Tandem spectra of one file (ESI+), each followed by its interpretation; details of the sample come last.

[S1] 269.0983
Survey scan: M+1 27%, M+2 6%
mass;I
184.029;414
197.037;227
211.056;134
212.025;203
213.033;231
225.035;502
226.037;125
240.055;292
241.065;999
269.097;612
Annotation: Tentative composition C17H17OS+. A better scan would help confirm this. Observed at 781 s. CE 15.

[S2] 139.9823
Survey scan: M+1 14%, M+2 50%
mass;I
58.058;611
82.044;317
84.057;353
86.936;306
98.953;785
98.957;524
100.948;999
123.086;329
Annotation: Likely inorganic or metal-containing ion. A better scan would help confirm this. Observed at 798 s. CE 15.

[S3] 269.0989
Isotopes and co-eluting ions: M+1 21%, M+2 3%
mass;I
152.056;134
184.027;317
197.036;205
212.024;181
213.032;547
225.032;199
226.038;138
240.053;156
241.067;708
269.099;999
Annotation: Tentative composition C17H17OS+. A better scan would help confirm this. Much of the strong signal is not assigned to this ion. Observed at 784 s. CE 15.

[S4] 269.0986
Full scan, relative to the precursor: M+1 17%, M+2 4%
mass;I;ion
184.030;368;
197.038;279;
213.033;637;C13H9OS+ (loss of C4H8)
225.034;291;C14H9OS+ (loss of C3H8)
226.040;145;
239.050;100;C15H11OS+ (loss of C2H6)
240.058;105;
241.066;730;C15H13OS+ (loss of C2H4)
242.069;116;
269.099;999;C17H17OS+ precursor
Annotation: [M+H]+ of C17H16OS; best candidate, uncertain: 2,4-Diethyl-thioxanthen-9-one, CCc1cc(CC)c2sc3ccccc3c(=O)c2c1. Likely class: Benzothiophenes. A better scan would help confirm this. Observed at 796 s. CE 15.
Possible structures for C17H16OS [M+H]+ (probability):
0.59 2,4-Diethyl-thioxanthen-9-one, CCc1cc(CC)c2sc3ccccc3c(=O)c2c1
0.03 1,2-diethylthioxanthen-9-one, CCc1ccc2sc3ccccc3c(=O)c2c1CC
0.38 not listed

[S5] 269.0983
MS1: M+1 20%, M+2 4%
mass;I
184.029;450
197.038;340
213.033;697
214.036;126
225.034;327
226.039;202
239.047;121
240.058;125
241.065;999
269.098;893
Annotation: Tentative composition C17H17OS+. A better scan would help confirm this. Observed at 793 s. CE 15.

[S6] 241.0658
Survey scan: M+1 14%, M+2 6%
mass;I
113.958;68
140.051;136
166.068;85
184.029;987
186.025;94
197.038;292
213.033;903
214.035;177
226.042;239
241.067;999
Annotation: Tentative composition C15H13OS+. A better scan would help confirm this. Much of the strong signal is not assigned to this ion. Observed at 796 s. CE 15.

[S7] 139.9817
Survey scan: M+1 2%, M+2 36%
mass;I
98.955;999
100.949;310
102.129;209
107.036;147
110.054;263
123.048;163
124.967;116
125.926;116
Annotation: Likely inorganic or metal-containing ion. A better scan would help confirm this. Observed at 782 s. CE 15.

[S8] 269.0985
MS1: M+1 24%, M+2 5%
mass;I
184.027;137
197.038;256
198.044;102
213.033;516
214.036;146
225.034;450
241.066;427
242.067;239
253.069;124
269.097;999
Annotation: Tentative composition C17H17OS+. Observed at 782 s. CE 15.

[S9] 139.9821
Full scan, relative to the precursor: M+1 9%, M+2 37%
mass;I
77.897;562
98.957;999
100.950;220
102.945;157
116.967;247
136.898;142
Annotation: Likely inorganic or metal-containing ion. A better scan would help confirm this. Observed at 784 s. CE 15.

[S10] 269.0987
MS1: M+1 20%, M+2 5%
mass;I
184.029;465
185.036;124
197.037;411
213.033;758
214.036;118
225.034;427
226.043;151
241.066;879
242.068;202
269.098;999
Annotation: Tentative composition C17H17OS+. A better scan would help confirm this. Observed at 792 s. CE 15.

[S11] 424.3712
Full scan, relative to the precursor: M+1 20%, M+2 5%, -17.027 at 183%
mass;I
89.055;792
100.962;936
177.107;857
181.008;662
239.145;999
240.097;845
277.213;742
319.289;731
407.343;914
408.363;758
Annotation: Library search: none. No confident formula. Precursor loses NH3 to 407.343. Observed at 787 s. CE 15.

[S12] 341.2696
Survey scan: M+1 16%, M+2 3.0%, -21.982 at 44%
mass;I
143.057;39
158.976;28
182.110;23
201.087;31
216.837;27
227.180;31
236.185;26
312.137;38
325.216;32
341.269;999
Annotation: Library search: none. No confident formula. Observed at 789 s. CE 15.

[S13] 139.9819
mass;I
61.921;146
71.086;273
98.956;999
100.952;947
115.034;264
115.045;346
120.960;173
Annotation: Likely inorganic or metal-containing ion. A better scan would help confirm this. Observed at 791 s. CE 15.

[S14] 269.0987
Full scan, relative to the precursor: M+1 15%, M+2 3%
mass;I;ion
184.030;291;
197.038;229;
213.034;593;C13H9OS+ (loss of C4H8)
225.034;325;C14H9OS+ (loss of C3H8)
226.042;148;
239.050;99;C15H11OS+ (loss of C2H6)
240.058;110;
241.066;777;C15H13OS+ (loss of C2H4)
242.069;140;
269.099;999;C17H17OS+ precursor
Annotation: [M+H]+ of C17H16OS: 2,4-Diethyl-thioxanthen-9-one, CCc1cc(CC)c2sc3ccccc3c(=O)c2c1. Likely class: Benzothiophenes. A better scan would help confirm this. Observed at 798 s. CE 15.
Possible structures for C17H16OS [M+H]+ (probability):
0.93 2,4-Diethyl-thioxanthen-9-one, CCc1cc(CC)c2sc3ccccc3c(=O)c2c1
0.07 not listed

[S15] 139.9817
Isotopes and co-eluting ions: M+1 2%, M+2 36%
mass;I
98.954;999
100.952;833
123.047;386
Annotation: Likely inorganic or metal-containing ion. A better scan would help confirm this. Observed at 782 s. CE 15.

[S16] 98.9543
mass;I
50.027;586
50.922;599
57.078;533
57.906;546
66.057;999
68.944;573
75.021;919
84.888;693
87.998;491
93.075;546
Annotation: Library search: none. No confident formula. Precursor loses CH2O to 68.944. Observed at 781 s. CE 15.

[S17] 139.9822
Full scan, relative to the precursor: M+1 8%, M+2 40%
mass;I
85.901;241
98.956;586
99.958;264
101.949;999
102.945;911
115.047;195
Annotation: Likely inorganic or metal-containing ion. Observed at 793 s. CE 15.

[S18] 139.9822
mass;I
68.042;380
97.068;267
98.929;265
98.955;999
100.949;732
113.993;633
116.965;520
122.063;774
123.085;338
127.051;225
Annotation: Likely inorganic or metal-containing ion. A better scan would help confirm this. Observed at 796 s. CE 15.

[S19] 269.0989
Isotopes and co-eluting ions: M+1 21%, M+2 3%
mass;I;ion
105.066;109;
184.028;297;
184.032;145;
197.039;290;
213.034;455;C13H9OS+ (loss of C4H8)
225.034;224;C14H9OS+ (loss of C3H8)
226.042;175;
240.058;97;
241.067;646;C15H13OS+ (loss of C2H4)
269.099;999;C17H17OS+ precursor
Annotation: [M+H]+ of C17H16OS; best candidate, uncertain: 2,4-Diethyl-thioxanthen-9-one, CCc1cc(CC)c2sc3ccccc3c(=O)c2c1. Likely class: Benzothiophenes. A better scan would help confirm this. Observed at 785 s. CE 15.
Possible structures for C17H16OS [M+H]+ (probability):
0.60 2,4-Diethyl-thioxanthen-9-one, CCc1cc(CC)c2sc3ccccc3c(=O)c2c1
0.40 not listed

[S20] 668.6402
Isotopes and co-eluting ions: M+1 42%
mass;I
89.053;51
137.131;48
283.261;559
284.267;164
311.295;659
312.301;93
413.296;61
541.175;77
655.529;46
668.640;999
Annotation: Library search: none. Tentative formulas, best first: C45H82NO2+ (52% of fragment height). Observed at 784 s. CE 15.

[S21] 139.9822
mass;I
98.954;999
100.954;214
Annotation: Likely inorganic or metal-containing ion. A better scan would help confirm this. Observed at 795 s. CE 15.

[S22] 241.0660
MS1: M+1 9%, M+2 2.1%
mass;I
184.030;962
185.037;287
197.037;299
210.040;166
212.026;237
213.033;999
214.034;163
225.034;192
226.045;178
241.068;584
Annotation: Tentative composition C15H13OS+. A better scan would help confirm this. Much of the strong signal is not assigned to this ion. Observed at 798 s. CE 15.

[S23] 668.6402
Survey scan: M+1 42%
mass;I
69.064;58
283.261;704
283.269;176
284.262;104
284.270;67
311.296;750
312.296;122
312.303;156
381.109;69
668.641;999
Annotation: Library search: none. Tentative formulas, best first: C45H82NO2+ (52% of fragment height). Observed at 785 s. CE 15.

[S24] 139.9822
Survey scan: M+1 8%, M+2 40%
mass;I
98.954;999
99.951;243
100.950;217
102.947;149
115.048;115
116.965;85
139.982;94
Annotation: Likely inorganic or metal-containing ion. Observed at 794 s. CE 15.

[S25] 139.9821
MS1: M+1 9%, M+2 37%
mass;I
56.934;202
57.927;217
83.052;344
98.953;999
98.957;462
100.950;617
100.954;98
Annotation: Likely inorganic or metal-containing ion. A better scan would help confirm this. Observed at 784 s. CE 15.

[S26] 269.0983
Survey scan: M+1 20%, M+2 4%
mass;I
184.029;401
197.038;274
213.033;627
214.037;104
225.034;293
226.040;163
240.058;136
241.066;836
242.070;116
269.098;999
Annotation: Tentative composition C17H17OS+. A better scan would help confirm this. Observed at 794 s. CE 15.

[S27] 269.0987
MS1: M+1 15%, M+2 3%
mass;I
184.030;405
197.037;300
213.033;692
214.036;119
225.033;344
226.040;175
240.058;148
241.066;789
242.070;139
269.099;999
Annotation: Ion formula C17H17OS+; adduct and structure open. A better scan would help confirm this. Observed at 797 s. CE 15.

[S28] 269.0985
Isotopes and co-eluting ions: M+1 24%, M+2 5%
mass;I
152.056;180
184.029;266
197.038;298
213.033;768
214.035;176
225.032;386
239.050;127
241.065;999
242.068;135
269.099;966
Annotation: Tentative composition C17H17OS+. A better scan would help confirm this. Much of the strong signal is not assigned to this ion. Observed at 783 s. CE 15.

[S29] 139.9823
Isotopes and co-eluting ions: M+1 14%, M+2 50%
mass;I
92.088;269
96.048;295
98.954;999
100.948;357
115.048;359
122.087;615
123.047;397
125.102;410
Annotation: Likely inorganic or metal-containing ion. A better scan would help confirm this. Observed at 797 s. CE 15.

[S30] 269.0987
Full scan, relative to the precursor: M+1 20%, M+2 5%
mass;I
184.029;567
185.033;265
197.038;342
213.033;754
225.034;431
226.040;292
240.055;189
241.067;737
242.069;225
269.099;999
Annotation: Tentative composition C17H17OS+. A better scan would help confirm this. Much of the strong signal is not assigned to this ion. Observed at 791 s. CE 15.

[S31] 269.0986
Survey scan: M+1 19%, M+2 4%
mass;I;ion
184.030;329;
197.039;236;
213.034;709;C13H9OS+ (loss of C4H8)
214.038;119;
225.034;296;C14H9OS+ (loss of C3H8)
226.041;151;
239.050;110;C15H11OS+ (loss of C2H6)
241.066;998;C15H13OS+ (loss of C2H4)
242.069;176;
269.099;999;C17H17OS+ precursor
Annotation: [M+H]+ of C17H16OS: 2,4-Diethyl-thioxanthen-9-one, CCc1cc(CC)c2sc3ccccc3c(=O)c2c1. Likely class: Benzothiophenes. A better scan would help confirm this. Observed at 799 s. CE 15.
Possible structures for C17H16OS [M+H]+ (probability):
0.93 2,4-Diethyl-thioxanthen-9-one, CCc1cc(CC)c2sc3ccccc3c(=O)c2c1
0.07 not listed

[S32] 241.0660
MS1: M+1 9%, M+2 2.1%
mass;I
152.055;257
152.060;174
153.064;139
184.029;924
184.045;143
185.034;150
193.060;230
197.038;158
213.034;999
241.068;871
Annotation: Tentative composition C15H13OS+. A better scan would help confirm this. Much of the strong signal is not assigned to this ion. Observed at 798 s. CE 15.

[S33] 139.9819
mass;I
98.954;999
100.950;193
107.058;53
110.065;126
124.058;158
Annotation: Likely inorganic or metal-containing ion. A better scan would help confirm this. Observed at 792 s. CE 15.

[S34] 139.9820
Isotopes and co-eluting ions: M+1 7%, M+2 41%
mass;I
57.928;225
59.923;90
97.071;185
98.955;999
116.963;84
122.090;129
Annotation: Likely inorganic or metal-containing ion. A better scan would help confirm this. Observed at 780 s. CE 15.

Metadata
MS platform: Waters SYNAPT G2-S
